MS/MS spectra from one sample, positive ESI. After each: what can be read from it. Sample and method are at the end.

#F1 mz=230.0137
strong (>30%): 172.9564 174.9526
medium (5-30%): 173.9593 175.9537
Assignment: Tentative composition C10H10Cl2NO+. Much of the strong signal is not assigned to this ion. Retention 86 s.

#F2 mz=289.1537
strong (>30%): 289.1528 [precursor]
medium (5-30%): 58.0638 [C3H8N+] 105.0330 [C7H5O+ (loss of C9H16N2O2)] 271.1414 [C16H19N2O2+ (loss of H2O)]
weak (<5%): 81.0307 139.1275 153.1226 156.0939 172.0025 173.0683 176.0648 209.0904 [C10H13N2O3+ (loss of C6H8)] 221.1292 [C12H17N2O2+ (loss of C4H4O)] 222.1574 234.1225 262.1882 263.1332 264.1818
Assignment: Tentative composition C16H21N2O3+. (p = 0.66). Retention 89 s.

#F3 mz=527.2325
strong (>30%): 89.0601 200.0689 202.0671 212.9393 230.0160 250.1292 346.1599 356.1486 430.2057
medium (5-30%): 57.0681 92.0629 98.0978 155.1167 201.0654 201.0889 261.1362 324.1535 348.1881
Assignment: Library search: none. No formula scored well. Precursor loses C8H13NO5 to 324.1535. Low-mass fragments fit 89.0601 C4H9O2+, 57.0681 C4H9+. Commonly read as 89.0601 (polyethylene glycol unit), though other structures fit. Retention 105 s.

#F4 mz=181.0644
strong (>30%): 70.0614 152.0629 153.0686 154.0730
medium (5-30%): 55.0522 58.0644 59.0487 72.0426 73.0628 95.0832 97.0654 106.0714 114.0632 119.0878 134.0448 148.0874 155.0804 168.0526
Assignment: C13H9O+; most likely C13H8O as [M+H]+. No structure assigned. Much of the strong signal is not assigned to this ion. Retention 105 s.

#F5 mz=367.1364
strong (>30%): 195.0603 [C8H12NaO4+ (loss of C8H12O4)] 281.0978 [C12H18NaO6+ (loss of C4H6O2)]
medium (5-30%): 83.0531 88.0374 109.0218 129.0708 [C10H9+] 134.0551 171.0622 [C6H12NaO4+ (loss of C10H12O4)] 196.0675 197.1527 [C12H21O2+ (loss of C4H3NaO6)] 212.9665 225.1611 239.0873 [C10H16NaO5+ (loss of C6H8O3)] 281.0499 311.1467 324.1835 341.0355 341.1426
Assignment: Ion formula C16H24NaO8+; adduct and structure open. This scan alone may not settle the call. (p = 0.92). Retention 112 s.

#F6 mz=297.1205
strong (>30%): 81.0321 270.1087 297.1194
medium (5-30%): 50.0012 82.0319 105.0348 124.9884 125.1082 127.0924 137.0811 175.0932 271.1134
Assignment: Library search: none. No formula scored well. Precursor loses HCN to 270.1087. Low-mass fragments fit 125.1082 C7H13N2+. Retention 116 s.

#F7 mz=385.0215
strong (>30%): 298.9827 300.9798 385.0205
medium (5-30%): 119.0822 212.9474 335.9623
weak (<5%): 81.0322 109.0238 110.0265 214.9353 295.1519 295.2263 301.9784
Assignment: Reads as inorganic or metal-containing ion. (p = 0.80). Retention 135 s.

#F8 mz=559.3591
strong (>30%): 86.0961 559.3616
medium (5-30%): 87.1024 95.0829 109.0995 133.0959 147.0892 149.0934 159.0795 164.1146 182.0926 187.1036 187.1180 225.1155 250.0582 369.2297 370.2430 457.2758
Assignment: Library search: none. No formula scored well. Low-mass fragments fit 86.0961 C5H12N+. Commonly read as 86.0961 (leucine or isoleucine immonium), though other structures fit. Retention 176 s.

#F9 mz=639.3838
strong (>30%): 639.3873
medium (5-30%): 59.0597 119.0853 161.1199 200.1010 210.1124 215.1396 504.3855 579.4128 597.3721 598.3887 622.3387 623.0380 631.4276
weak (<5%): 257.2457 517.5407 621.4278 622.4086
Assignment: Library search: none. No formula scored well. Precursor loses C2H2O to 597.3721. Low-mass fragments fit 119.0853 C9H11+, 59.0597 C2H7N2+. Retention 180 s.

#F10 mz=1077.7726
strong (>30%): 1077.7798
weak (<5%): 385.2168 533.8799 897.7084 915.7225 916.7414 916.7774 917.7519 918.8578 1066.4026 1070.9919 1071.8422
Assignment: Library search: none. No formula scored well. Precursor loses C6H10O5 to 915.7225, C6H12O6 to 897.7084. Retention 234 s.

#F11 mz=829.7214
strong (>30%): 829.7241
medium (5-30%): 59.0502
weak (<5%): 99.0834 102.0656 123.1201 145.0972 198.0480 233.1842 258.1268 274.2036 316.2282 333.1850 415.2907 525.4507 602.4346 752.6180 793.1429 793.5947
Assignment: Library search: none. No formula scored well. Low-mass fragments fit 59.0502 C3H7O+. Retention 236 s.

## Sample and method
Organism or sample type: Antarctic bacteria
Instrument: Agilent QTOF
Study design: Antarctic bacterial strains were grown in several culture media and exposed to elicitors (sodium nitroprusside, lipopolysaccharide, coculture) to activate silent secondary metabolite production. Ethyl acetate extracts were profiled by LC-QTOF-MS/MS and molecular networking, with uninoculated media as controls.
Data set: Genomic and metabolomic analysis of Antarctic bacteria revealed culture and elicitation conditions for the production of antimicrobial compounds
